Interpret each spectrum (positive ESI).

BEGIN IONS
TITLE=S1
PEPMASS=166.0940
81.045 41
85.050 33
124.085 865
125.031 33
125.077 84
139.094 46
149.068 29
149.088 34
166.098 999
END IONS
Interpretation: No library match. Candidate ion formulas, none certain: C6H13N3NaO+ 0.10. Elutes at 621 s.

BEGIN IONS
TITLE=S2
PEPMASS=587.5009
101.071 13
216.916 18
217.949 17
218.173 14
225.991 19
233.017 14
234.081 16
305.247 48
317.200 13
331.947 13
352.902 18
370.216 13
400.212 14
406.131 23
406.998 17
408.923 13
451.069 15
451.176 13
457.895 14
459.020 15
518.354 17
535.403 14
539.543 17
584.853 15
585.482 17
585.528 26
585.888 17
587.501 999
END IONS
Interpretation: Tentative composition C36H68NaO4+. This ion alone may not settle the call. Elutes at 625 s.

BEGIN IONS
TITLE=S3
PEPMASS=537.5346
281.296 188 C18H37N2+
282.279 999 C18H36NO+
283.285 263
299.302 196
300.308 32
310.313 21
535.368 22
537.534 684 C34H69N2O2+ (precursor)
END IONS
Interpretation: [M+H]+ of C34H68N2O2; a weak lead is N-[2-(hexadecanoylamino)ethyl]hexadecanamide, CCCCCCCCCCCCCCCC(=O)NCCNC(=O)CCCCCCCCCCCCCCC or something close to it. A better scan would help confirm this. Confidence 0.59. Elutes at 622 s.
Ranked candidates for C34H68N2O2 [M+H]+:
  N-[2-(hexadecanoylamino)ethyl]hexadecanamide, CCCCCCCCCCCCCCCC(=O)NCCNC(=O)CCCCCCCCCCCCCCC: 59%
  other: 41%

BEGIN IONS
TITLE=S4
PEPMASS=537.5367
87.973 25
200.952 31
216.807 25
223.093 21
236.235 20
264.255 21
265.269 24
271.257 20
272.954 22
281.293 190 C18H37N2+
282.162 22
282.278 999 C18H36NO+
283.282 206
298.972 28
299.301 204
300.303 51
336.923 27
365.247 22
369.006 22
531.767 20
537.536 845 C34H69N2O2+ (precursor)
END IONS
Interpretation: C34H69N2O2+; most likely C34H68N2O2 as [M+H]+. No structure assigned. A better scan would help confirm this. Confidence 0.74. Elutes at 621 s.
Ranked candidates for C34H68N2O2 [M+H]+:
  N-[2-(hexadecanoylamino)ethyl]hexadecanamide, CCCCCCCCCCCCCCCC(=O)NCCNC(=O)CCCCCCCCCCCCCCC: 18%
  2-hexyl-N-[2-(2-hexyldecanoylamino)ethyl]decanamide, CCCCCCCCC(CCCCCC)C(=O)NCCNC(=O)C(CCCCCC)CCCCCCCC: 4%
  other: 78%

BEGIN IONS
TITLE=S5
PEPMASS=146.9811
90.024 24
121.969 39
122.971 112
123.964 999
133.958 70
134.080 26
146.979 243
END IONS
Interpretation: Reads as inorganic or metal-containing ion. Confidence 0.80. Elutes at 621 s.

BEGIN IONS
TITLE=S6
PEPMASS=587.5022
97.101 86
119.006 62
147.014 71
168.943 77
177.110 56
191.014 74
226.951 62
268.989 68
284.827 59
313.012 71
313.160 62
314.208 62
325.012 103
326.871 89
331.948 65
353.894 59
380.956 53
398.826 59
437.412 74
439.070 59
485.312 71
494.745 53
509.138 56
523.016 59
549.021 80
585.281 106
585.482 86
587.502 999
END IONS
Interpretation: Tentative composition C36H68NaO4+. This ion alone may not settle the call. Elutes at 620 s.

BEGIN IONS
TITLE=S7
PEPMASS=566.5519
90.976 88
95.082 36
137.057 41
157.130 44
158.964 103
159.967 36
226.950 190
231.009 35
236.237 90 C16H30N+
252.265 181
254.246 36
264.268 999 C18H34N+
265.272 158
266.282 57 C18H36N+
282.282 173
283.257 42
294.936 91
310.334 39
318.877 47
362.928 101
430.897 38
453.734 39
530.535 44
531.535 62
548.540 742 C36H70NO2+ (loss of H2O)
549.537 244
563.373 57
564.536 41
END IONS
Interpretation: C36H72NO3+; most likely C36H71NO3 as [M+H]+. No structure assigned. Confidence 0.95. Elutes at 625 s.

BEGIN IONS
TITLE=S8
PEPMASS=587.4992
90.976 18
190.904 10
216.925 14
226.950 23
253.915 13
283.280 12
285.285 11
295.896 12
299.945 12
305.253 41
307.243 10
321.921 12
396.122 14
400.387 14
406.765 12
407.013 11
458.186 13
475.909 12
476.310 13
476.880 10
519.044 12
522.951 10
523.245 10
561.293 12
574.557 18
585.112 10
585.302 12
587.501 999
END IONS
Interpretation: Tentative composition C36H68NaO4+. This ion alone may not settle the call. Elutes at 626 s.

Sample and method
Sample origin: Homo sapiens
Instrument: impact
This injection: clinical group: healthy; method: C18 reverse phase, ESI positive, Maxis Impact HD; material: feces; extract: ethanol-water (9:1); time: day 2
Study: Malawi Legume Study
